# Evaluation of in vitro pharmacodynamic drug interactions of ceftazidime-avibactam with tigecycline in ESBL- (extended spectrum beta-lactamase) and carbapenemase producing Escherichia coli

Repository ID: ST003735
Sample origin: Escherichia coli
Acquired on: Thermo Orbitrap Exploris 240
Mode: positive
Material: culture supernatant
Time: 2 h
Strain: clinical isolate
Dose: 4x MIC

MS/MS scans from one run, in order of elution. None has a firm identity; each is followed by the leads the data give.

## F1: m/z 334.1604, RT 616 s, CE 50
55.0542   9 [C4H7+]; 60.0442   35 [C2H6NO+]; 70.0652   5 [C4H8N+]; 72.0807   100 [C4H10N+]; 84.0444   12 [C4H6NO+]; 87.0555   11 [C3H7N2O+]; 102.0546   4; 114.0911   19 [C6H12NO+]; 130.0498   9 [C5H8NO3+]; 148.0612   12 [C5H10NO4+]; 159.1126   87 [C7H15N2O2+]; 187.1082   3; 324.2952   3
Assignment: [M+H]+ of C13H23N3O7; a weak lead is Ser-Val-Glu, CC(C)C(NC(=O)C(N)CO)C(=O)NC(CCC(=O)O)C(=O)O or something close to it.
Candidates for C13H23N3O7 [M+H]+, with the chance of each: 58% Ser-Val-Glu, CC(C)C(NC(=O)C(N)CO)C(=O)NC(CCC(=O)O)C(=O)O; 42% not listed

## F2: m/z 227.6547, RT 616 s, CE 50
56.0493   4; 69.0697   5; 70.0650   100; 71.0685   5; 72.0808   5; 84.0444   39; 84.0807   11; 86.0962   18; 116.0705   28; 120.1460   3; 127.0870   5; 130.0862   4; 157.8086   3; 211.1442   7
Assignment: Formula: undetermined. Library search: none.

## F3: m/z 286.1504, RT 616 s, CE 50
58.0495   17; 61.9800   15; 62.0035   14; 70.0649   100 [C4H8N+]; 84.0443   58 [C4H6NO+]; 116.0706   25 [C5H10NO2+]; 154.0612   23 [C6H8N3O2+]; 209.7938   17; 286.1497   28 [C11H20N5O4+ precursor]
Assignment: Likely formula C11H19N5O4 ([M+H]+, ion C11H20N5O4+).

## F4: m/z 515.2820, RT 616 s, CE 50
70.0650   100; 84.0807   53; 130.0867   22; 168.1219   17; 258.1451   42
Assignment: Fragments with one fitting formula: 84.0807 C5H10N+, 70.0650 C4H8N+. Formula: undetermined. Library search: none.

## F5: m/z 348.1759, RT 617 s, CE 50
60.0446   16 [C2H6NO+]; 69.0698   13 [C5H9+]; 84.0443   17 [C4H6NO+]; 86.0963   100 [C5H12N+]; 148.0602   19 [C5H10NO4+]
Assignment: [M+H]+ of C14H25N3O7; a weak lead is Ile-Ser-Glu, CCC(C)C(N)C(=O)NC(CO)C(=O)NC(CCC(=O)O)C(=O)O or something close to it.
Candidates for C14H25N3O7 [M+H]+, with the chance of each: 36% Ile-Ser-Glu, CCC(C)C(N)C(=O)NC(CO)C(=O)NC(CCC(=O)O)C(=O)O; 3% Ile-Glu-Ser, CCC(C)C(N)C(=O)NC(CCC(=O)O)C(=O)NC(CO)C(=O)O; 61% not listed

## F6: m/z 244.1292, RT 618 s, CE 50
70.0650   100 [C4H8N+]; 84.0443   4 [C4H6NO+]; 130.0498   7 [C5H8NO3+]; 147.0764   7 [C5H11N2O3+]
Assignment: Likely Pro-Gln, NC(=O)CCC(NC(=O)C1CCCN1)C(=O)O or a close isomer (C10H17N3O4, [M+H]+). Class: Carboxylic acids and derivatives.
Candidates for C10H17N3O4 [M+H]+, with the chance of each: 82% Pro-Gln, NC(=O)CCC(NC(=O)C1CCCN1)C(=O)O; 18% not listed

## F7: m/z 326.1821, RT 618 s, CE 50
82.0525   2; 83.0604   7 [C4H7N2+]; 86.0962   12 [C5H12N+]; 93.0449   5 [C5H5N2+]; 94.0528   4; 95.0602   18 [C5H7N2+]; 110.0711   100 [C5H8N3+]; 122.0711   56 [C6H8N3+]; 134.0714   7 [C7H8N3+]; 143.1180   4 [C7H15N2O+]; 150.0661   12 [C7H8N3O+]; 156.0766   16 [C6H10N3O2+]; 166.0618   3; 167.0925   29 [C7H11N4O+]; 178.0610   30 [C8H8N3O2+]; 195.0875   30 [C8H11N4O2+]; 213.0975   2; 223.1570   2; 269.1602   4
Assignment: [M+H]+ of C14H23N5O4; a weak lead is CCC(C)C(NC(=O)C(Cc1cnc[nH]1)NC(=O)CN)C(=O)O or something close to it. Class: Polypeptides.
Candidates for C14H23N5O4 [M+H]+, with the chance of each: 11% CC(C)CC(NC(=O)C(Cc1cnc[nH]1)NC(=O)CN)C(=O)O; 7% CCC(C)C(NC(=O)C(Cc1cnc[nH]1)NC(=O)CN)C(=O)O; 82% not listed

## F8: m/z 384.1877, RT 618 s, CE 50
70.0651   2; 83.0602   10 [C4H7N2+]; 86.0963   8 [C5H12N+]; 93.0446   6 [C5H5N2+]; 95.0603   4; 110.0712   100 [C5H8N3+]; 138.0661   2; 156.0768   4 [C6H10N3O2+]; 178.1340   14 [C10H16N3+]; 223.1550   18 [C11H19N4O+]; 251.1521   4
Assignment: [M+H]+ of C16H25N5O6; a weak lead is CC(C)CC(NC(=O)C(N)Cc1cnc[nH]1)C(=O)NC(CC(=O)O)C(=O)O or something close to it. Class: Polypeptides.
Candidates for C16H25N5O6 [M+H]+, with the chance of each: 11% CC(C)CC(NC(=O)C(N)Cc1cnc[nH]1)C(=O)NC(CC(=O)O)C(=O)O; 6% CCC(C)C(NC(=O)C(N)Cc1cnc[nH]1)C(=O)NC(CC(=O)O)C(=O)O; 83% not listed
